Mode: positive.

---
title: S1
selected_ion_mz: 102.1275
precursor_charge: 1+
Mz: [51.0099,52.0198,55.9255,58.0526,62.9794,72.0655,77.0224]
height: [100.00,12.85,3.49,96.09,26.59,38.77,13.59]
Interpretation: Best ion formula, uncertain: C6H16N+. Some main peaks are unassigned, so the spectrum may be mixed. Eluted at 0.9 min.

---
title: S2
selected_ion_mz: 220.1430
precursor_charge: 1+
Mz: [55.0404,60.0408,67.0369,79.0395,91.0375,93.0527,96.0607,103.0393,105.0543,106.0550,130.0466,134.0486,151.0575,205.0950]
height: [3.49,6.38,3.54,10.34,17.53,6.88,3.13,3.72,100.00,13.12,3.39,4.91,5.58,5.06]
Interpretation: No confident formula. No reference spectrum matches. Eluted at 0.9 min.

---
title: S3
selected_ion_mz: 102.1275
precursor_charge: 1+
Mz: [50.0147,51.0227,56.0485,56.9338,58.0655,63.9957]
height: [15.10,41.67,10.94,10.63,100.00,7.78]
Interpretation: Likely Triethylamine, CCN(CC)CC (C6H15N, [M+H]+). Likely class: Organonitrogen compounds. Eluted at 0.9 min.
Assigned peaks: 58.0655 C3H8N+ loss of C3H8
Candidates for C6H15N [M+H]+, with the chance of each: Triethylamine, CCN(CC)CC, p=0.75 | other, p=0.25

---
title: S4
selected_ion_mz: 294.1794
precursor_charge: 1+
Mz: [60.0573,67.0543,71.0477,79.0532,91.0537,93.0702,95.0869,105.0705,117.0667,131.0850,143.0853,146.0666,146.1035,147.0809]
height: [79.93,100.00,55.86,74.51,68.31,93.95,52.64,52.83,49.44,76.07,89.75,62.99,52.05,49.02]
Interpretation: Small ions: 143.0853 C11H11+, 105.0705 C8H9+, 95.0869 C7H11+, 93.0702 C7H9+, 67.0543 C5H7+. Ranked ion formulas (unconfirmed): C15H24N3O3+, score 0.44. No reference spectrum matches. Eluted at 0.9 min.

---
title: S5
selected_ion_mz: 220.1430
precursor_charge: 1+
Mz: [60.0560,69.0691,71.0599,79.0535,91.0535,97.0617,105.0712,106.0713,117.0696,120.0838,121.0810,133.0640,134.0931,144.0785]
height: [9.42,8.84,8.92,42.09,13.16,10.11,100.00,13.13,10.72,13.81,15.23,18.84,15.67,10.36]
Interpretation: Small ions: 117.0696 C9H9+, 71.0599 C3H7N2+, 69.0691 C5H9+. Ranked ion formulas (unconfirmed): C12H18N3O+, score 0.15. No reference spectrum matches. Eluted at 0.9 min.

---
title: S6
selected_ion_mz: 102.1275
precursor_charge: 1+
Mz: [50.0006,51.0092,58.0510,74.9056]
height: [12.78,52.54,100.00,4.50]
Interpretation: Best ion formula, uncertain: C6H16N+. Some main peaks are unassigned, so the spectrum may be mixed. Eluted at 0.9 min.

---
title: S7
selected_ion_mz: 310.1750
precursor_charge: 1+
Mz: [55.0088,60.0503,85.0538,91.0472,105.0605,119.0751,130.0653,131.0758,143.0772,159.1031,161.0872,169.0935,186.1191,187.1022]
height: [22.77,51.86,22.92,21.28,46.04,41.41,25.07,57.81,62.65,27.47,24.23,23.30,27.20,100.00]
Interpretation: Small ions: 130.0653 C9H8N+. No confident formula. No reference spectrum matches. Eluted at 0.9 min.

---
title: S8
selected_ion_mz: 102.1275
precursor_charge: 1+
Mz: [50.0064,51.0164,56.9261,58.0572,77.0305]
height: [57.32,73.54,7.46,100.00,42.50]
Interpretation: Best ion formula, uncertain: C6H16N+. Some main peaks are unassigned, so the spectrum may be mixed. Eluted at 0.9 min.

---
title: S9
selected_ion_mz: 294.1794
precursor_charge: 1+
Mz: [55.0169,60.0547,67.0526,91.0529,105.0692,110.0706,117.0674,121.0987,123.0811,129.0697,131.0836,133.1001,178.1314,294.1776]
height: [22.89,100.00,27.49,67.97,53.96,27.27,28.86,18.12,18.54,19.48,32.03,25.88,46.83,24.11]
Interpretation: Small ions: 129.0697 C10H9+, 55.0169 C3H3O+. Ranked ion formulas (unconfirmed): C15H24N3O3+, score 0.37. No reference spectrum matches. Eluted at 1.0 min.

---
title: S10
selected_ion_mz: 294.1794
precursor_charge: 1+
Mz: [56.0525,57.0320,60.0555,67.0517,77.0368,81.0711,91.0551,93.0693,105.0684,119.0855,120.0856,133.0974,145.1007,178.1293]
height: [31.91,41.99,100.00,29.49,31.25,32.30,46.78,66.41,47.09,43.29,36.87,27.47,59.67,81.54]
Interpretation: Ranked ion formulas (unconfirmed): C15H24N3O3+, score 0.82. If right, neutral C15H23N3O3, [M+H]+. If C15H24N3O3+: assigned ions: 145.1007 C11H13+, 133.0974 C5H13N2O2+, 119.0855 C9H11+, 105.0684 C8H9+, 93.0693 C7H9+, 91.0551 C7H7+, 81.0711 C6H9+. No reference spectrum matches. Eluted at 1.0 min.

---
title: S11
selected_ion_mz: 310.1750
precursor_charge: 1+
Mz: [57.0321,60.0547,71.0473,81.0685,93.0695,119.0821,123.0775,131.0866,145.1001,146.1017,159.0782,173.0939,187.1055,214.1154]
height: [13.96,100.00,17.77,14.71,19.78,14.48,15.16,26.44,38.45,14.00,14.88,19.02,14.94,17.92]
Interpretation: Ranked ion formulas (unconfirmed): C15H24N3O4+, score 0.81. If right, neutral C15H23N3O4, [M+H]+. If C15H24N3O4+: fragment formulas: 145.1001 C11H13+, 131.0866 C10H11+, 123.0775 C3H11N2O3+, 119.0821 C4H11N2O2+, 93.0695 C7H9+, 81.0685 C6H9+. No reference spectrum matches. Eluted at 1.0 min.

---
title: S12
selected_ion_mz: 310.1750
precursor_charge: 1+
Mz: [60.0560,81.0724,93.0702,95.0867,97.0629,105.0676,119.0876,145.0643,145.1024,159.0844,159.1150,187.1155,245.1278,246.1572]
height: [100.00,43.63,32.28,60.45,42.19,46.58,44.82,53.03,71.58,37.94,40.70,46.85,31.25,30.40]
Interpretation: Small ions: 95.0867 C7H11+, 93.0702 C7H9+. Ranked ion formulas (unconfirmed): C15H24N3O4+, score 0.21. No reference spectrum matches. Eluted at 1.0 min.

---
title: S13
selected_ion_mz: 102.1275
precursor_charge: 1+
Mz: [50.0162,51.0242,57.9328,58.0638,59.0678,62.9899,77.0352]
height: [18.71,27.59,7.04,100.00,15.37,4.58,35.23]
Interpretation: Likely Triethylamine, CCN(CC)CC (C6H15N, [M+H]+). Likely class: Organonitrogen compounds. Eluted at 1.0 min.
Assigned peaks: 58.0638 C3H8N+ loss of C3H8
Candidates for C6H15N [M+H]+, with the chance of each: Triethylamine, CCN(CC)CC, p=0.74 | other, p=0.26

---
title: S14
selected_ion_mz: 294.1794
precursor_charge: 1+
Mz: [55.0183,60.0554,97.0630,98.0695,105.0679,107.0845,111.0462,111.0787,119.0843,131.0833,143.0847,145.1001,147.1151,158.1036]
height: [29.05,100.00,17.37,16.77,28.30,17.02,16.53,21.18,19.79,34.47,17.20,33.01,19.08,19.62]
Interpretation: Small ions: 55.0183 C3H3O+. No confident formula. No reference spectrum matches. Eluted at 1.0 min.

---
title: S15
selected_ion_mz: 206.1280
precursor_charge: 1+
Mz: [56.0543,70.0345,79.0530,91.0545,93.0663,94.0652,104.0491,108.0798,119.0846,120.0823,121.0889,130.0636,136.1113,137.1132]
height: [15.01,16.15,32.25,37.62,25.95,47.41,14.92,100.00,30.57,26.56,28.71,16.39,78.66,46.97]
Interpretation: Best ion formula, uncertain: C11H16N3O+. Eluted at 1.1 min.
Assigned peaks: 79.0530 C6H7+ | 91.0545 C7H7+ | 94.0652 C6H8N+ | 104.0491 C7H6N+ | 108.0798 C7H10N+ loss of C4H6N2O | 119.0846 C9H11+ loss of C2H5N3O | 130.0636 C9H8N+ loss of C2H8N2O | 136.1113 C9H14N+ loss of C2H2N2O

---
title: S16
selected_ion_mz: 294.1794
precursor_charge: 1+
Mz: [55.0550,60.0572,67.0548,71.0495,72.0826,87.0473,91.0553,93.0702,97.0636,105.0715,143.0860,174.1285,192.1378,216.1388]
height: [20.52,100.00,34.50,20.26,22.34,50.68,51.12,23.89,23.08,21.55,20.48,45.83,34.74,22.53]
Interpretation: Small ions: 143.0860 C11H11+, 93.0702 C7H9+, 67.0548 C5H7+, 55.0550 C4H7+. No confident formula. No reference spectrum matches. Eluted at 1.1 min.

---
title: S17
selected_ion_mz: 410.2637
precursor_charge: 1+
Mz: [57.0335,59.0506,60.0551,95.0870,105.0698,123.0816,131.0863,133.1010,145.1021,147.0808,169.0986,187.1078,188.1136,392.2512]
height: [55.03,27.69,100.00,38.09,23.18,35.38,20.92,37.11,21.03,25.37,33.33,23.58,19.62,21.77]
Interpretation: Small ions: 133.1010 C10H13+, 131.0863 C10H11+, 123.0816 C8H11O+, 105.0698 C8H9+, 57.0335 C3H5O+. No confident formula. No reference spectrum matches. Eluted at 1.1 min.

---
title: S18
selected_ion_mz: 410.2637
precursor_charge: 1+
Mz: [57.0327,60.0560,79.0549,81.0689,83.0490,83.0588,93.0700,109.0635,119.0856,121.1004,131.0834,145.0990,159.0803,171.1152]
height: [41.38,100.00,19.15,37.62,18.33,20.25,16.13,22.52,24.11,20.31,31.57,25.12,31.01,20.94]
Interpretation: Small ions: 119.0856 C9H11+, 93.0700 C7H9+, 79.0549 C6H7+, 57.0327 C3H5O+. No confident formula. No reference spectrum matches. Eluted at 1.1 min.

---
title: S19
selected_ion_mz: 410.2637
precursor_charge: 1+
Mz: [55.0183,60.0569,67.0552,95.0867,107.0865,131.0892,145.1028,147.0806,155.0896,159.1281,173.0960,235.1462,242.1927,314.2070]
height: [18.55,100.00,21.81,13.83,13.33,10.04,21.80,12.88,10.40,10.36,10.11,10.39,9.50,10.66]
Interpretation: Small ions: 107.0865 C8H11+, 95.0867 C7H11+, 67.0552 C5H7+, 55.0183 C3H3O+. No confident formula. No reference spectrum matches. Eluted at 1.1 min.

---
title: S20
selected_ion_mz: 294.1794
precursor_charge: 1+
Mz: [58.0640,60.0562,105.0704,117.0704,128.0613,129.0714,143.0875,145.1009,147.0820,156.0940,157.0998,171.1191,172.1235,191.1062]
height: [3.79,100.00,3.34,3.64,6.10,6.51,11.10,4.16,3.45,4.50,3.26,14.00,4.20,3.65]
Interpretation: Ranked ion formulas (unconfirmed): C15H24N3O3+, score 0.28. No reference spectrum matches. Eluted at 1.2 min.

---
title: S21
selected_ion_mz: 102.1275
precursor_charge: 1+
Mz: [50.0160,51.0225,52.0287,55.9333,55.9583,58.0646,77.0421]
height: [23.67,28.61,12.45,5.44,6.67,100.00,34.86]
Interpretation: Likely formula C6H15N ([M+H]+, ion C6H16N+). Likely class: Organonitrogen compounds. Eluted at 1.2 min.
Assigned peaks: 58.0646 C3H8N+ loss of C3H8
Candidates, with the chance of each: Triethylamine, CCN(CC)CC as [M+H]+, p=0.41 | trimethyl(propyl)azanium, CCC[N+](C)(C)C as [M]+, p=0.06 | N,N-dimethylbutylamine, CCCCN(C)C as [M+H]+, p=0.05 | hexylamine, CCCCCCN as [M+H]+, p=0.03 | other, p=0.45

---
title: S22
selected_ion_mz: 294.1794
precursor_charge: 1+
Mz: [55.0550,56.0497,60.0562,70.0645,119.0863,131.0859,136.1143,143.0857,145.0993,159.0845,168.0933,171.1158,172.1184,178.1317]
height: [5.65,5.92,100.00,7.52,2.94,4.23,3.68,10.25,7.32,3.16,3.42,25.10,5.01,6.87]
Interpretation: Small ions: 143.0857 C11H11+, 70.0645 C4H8N+, 56.0497 C3H6N+, 55.0550 C4H7+. Ranked ion formulas (unconfirmed): C15H24N3O3+, score 0.39. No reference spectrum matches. Eluted at 1.2 min.

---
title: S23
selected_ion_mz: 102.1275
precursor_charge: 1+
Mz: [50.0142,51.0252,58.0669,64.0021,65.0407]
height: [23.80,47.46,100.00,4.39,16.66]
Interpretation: Best ion formula, uncertain: C6H16N+. Some main peaks are unassigned, so the spectrum may be mixed. Eluted at 1.2 min.

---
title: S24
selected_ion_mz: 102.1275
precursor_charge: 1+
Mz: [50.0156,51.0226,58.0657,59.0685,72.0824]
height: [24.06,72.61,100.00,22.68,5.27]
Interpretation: Likely Triethylamine, CCN(CC)CC (C6H15N, [M+H]+). Eluted at 1.2 min.

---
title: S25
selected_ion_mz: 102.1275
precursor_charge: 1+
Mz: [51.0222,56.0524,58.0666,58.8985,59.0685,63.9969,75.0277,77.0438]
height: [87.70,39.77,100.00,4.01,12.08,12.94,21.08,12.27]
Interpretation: Ion formula C6H16N+; adduct and structure open. A better scan would help confirm this. Eluted at 1.3 min.

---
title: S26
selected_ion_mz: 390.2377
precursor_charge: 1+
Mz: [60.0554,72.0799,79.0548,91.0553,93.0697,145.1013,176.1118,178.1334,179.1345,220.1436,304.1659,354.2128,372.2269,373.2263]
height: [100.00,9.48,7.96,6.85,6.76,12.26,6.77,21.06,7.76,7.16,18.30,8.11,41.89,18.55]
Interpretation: Best ion formula, uncertain: C21H32N3O4+. Eluted at 1.3 min.
Assigned peaks: 72.0799 C4H10N+ | 79.0548 C6H7+ | 91.0553 C7H7+ | 93.0697 C7H9+ | 145.1013 C11H13+ | 178.1334 C10H16N3+ | 220.1436 C12H18N3O+ | 304.1659 C16H22N3O3+ loss of C5H10O | 372.2269 C21H30N3O3+ loss of H2O

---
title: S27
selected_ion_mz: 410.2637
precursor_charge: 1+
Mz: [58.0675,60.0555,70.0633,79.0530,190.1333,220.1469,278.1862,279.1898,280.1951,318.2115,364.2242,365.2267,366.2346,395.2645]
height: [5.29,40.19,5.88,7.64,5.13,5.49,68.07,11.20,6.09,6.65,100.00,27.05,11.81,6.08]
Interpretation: Neutral losses: C2H6O to 364.2242. Ranked ion formulas (unconfirmed): C21H36N3O5+, score 0.11. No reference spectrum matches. Eluted at 1.3 min.

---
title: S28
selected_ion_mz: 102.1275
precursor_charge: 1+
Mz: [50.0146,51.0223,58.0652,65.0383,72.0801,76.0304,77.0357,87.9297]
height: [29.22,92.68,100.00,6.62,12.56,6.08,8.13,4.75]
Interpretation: Likely formula C6H15N ([M+H]+, ion C6H16N+). Eluted at 1.3 min.

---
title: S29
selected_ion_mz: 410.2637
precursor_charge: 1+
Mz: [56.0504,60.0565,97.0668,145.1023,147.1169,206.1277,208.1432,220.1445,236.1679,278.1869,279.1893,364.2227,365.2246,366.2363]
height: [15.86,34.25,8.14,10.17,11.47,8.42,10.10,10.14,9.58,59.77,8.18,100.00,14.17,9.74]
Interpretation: Neutral losses: C2H6O to 364.2227. Small ions: 147.1169 C11H15+, 56.0504 C3H6N+. No confident formula. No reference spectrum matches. Eluted at 1.3 min.

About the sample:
Organism listed for the study: Marine sponges, algae and tunicates
Study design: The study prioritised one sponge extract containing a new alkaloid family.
Method: UPLC-QTOF MS/MS, Agilent 6545
Material: marine sponge n-BuOH extract
Extract: n-BuOH partition of EtOH extract
Project: Marine Specimens Lab
Repository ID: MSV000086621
